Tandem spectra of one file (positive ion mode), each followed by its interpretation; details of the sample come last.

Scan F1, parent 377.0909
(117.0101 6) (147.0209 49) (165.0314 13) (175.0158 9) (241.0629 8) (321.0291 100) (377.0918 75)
Reads as calcium adduct ion (CaC17H21O7+). Estimated probability 0.78. RT = 456 s

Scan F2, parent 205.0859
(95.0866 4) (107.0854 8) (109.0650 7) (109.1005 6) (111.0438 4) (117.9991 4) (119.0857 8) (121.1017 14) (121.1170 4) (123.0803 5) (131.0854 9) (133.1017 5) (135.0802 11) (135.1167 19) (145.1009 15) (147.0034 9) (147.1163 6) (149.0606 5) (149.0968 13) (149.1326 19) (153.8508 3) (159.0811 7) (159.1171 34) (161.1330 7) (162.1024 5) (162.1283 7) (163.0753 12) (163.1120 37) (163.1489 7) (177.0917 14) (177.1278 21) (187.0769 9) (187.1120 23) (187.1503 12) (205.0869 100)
Tentative composition C12H13O3+. This scan alone may not settle the call. RT = 460 s

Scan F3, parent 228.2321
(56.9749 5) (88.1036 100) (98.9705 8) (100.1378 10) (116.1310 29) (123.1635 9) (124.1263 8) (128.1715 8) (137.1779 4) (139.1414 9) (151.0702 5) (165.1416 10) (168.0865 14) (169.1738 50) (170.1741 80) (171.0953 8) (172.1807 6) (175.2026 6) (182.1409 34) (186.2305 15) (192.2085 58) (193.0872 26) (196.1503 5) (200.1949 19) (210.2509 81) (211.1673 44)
Tentative composition C14H30NO+. This scan alone may not settle the call. Some main peaks are unassigned, so the spectrum may be mixed. RT = 462 s

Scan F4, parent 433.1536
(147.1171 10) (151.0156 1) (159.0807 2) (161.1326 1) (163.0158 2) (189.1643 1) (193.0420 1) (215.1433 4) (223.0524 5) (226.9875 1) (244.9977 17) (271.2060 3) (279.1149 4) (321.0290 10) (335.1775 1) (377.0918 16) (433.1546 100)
Neutral losses: C4H8 to 377.0918. Small ions: 161.1326 C12H17+, 147.1171 C11H15+. Formula candidates: C24H27NaO4P+ (score 0.27, explains 100%). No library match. RT = 463 s

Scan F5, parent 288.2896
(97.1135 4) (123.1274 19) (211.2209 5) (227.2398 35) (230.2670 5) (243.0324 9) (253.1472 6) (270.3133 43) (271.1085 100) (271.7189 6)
Tentative composition C17H38NO2+. Some main peaks are unassigned, so the spectrum may be mixed. RT = 467 s

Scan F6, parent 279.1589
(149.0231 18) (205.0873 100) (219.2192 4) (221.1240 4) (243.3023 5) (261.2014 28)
Likely formula C16H22O4 ([M+H]+, ion C16H23O4+). RT = 469 s

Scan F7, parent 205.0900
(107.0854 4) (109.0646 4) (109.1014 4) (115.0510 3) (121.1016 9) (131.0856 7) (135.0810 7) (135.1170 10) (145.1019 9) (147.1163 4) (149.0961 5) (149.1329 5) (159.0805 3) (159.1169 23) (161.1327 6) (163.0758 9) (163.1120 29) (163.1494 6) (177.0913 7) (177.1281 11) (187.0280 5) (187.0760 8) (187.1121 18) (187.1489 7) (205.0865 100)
Small ions: 109.1014 C8H13+. No formula scored well. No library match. RT = 469 s

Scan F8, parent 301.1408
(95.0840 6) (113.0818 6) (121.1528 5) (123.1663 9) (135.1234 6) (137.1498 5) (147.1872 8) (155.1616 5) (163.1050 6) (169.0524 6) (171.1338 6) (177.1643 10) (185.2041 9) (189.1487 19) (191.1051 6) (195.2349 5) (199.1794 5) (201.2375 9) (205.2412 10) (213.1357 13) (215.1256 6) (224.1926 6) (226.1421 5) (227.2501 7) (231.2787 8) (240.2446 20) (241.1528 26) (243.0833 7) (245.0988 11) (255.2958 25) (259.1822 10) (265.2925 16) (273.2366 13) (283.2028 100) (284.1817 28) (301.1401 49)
Tentative composition C16H22NaO4+. This ion alone may not settle the call. Some main peaks are unassigned, so the spectrum may be mixed. RT = 471 s

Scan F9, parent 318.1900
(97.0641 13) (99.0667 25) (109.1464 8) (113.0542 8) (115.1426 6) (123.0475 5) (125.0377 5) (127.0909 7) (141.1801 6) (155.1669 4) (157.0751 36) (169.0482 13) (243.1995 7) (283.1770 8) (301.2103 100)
Ion formula C15H28NO6+; adduct and structure open. This scan alone may not settle the call. Some main peaks are unassigned, so the spectrum may be mixed. RT = 474 s

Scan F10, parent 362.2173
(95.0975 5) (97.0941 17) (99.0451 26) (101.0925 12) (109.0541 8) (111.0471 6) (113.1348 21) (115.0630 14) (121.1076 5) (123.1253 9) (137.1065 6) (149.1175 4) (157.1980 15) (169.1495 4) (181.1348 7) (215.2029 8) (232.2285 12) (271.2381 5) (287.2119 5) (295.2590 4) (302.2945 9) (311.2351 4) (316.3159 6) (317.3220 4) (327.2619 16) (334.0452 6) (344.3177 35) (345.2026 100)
Ion formula C17H32NO7+; adduct and structure open. This scan alone may not settle the call. Some main peaks are unassigned, so the spectrum may be mixed. RT = 477 s

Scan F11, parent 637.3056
(337.0248 8)[C11H15O8P2+] (393.0877 19)[C15H23O8P2+] (469.1194 5)[C21H27O8P2+] (525.1821 41)[C25H35O8P2+] (526.1855 6) (581.2444 100)[C29H43O8P2+] (582.2480 18) (637.3079 13)[C33H51O8P2+ precursor]
Tentative composition C33H51O8P2+. Estimated probability 0.58. RT = 479 s.
Ranked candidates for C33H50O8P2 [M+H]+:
  CC(C)(C)c1ccc(OP2(=O)OCC3(CO2)COP(=O)(Oc2ccc(C(C)(C)C)cc2C(C)(C)C)OC3)c(C(C)(C)C)c1 47%
  not listed 53%

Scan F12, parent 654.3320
(393.0864 9)[C15H23O8P2+] (525.1811 26)[C25H35O8P2+] (581.2439 100)[C29H43O8P2+] (598.2736 4) (637.3074 35)[C33H51O8P2+]
Tentative composition C33H54NO8P2+. Estimated probability 0.58. RT = 480 s.
Ranked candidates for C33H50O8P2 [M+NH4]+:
  CC(C)(C)c1ccc(OP2(=O)OCC3(CO2)COP(=O)(Oc2ccc(C(C)(C)C)cc2C(C)(C)C)OC3)c(C(C)(C)C)c1 33%
  not listed 67%

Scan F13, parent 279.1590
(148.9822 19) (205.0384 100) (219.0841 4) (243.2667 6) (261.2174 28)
Ion formula C16H23O4+; adduct and structure open. This scan alone may not settle the call. Some main peaks are unassigned, so the spectrum may be mixed. RT = 491 s

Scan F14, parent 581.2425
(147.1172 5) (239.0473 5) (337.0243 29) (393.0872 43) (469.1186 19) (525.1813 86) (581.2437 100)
Neutral losses: C4H8 to 525.1813. Small ions: 147.1172 C11H15+. Formula candidates: C29H43O8P2+ (score 0.24, explains 100%). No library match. RT = 492 s

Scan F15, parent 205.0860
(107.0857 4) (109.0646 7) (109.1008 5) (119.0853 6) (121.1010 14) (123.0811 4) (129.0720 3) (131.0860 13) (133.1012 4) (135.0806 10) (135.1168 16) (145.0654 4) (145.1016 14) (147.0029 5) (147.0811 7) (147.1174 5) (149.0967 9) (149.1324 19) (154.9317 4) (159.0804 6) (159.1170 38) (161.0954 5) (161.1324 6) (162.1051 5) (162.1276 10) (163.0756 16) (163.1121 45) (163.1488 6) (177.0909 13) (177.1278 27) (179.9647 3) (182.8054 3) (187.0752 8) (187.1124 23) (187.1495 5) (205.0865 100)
Tentative composition C12H13O3+. This scan alone may not settle the call. RT = 496 s

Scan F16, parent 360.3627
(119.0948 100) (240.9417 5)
Ion formula C25H46N+; adduct and structure open. This scan alone may not settle the call. Some main peaks are unassigned, so the spectrum may be mixed. RT = 501 s

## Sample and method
Species: Homo sapiens
Acquired on: LTQ Orbitrap Velos
Time: 8 h
Material: hepatocarcinoma cell line cells
Method: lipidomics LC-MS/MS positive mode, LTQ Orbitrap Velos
Extract: chloroform/methanol lipid phase (MPLEx)
Treatment: Ebola virus infection
Study: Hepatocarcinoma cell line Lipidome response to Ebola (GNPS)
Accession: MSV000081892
